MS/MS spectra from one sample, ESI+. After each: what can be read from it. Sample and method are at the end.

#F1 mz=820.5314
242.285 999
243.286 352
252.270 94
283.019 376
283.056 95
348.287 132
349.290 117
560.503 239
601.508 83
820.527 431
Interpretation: Ion formula C40H80NNaO12P+; adduct and structure open. Another ion of the same compound would help confirm this. RT 818 s.

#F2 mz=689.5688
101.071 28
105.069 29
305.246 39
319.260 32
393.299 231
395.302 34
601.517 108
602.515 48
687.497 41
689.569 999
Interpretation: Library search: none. No confident formula. Small ions: 105.069 C8H9+, 101.071 C4H9N2O+. RT 759 s.

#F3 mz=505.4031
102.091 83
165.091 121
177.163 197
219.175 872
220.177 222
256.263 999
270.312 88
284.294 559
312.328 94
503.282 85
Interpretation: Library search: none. Ranked ion formulas (unconfirmed): C27H57N2O4S+ 0.15. RT 733 s.

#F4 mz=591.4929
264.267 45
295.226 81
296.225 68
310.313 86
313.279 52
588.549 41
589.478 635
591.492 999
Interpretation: Ion formula C35H68NaO5+; adduct and structure open. RT 804 s.

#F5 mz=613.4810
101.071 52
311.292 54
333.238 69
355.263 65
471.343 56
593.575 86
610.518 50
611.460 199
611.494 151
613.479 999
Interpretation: Tentative composition C39H65O5+. This scan alone may not settle the call. RT 766 s.

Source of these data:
Source: Homo sapiens
Instrument: maXis
Study design: Fecal samples from people with cystic fibrosis were profiled by LC-MS for GNPS analysis.
Sample metadata: clinical group: cystic fibrosis; material: feces
Data set: CF Fecal study
Repository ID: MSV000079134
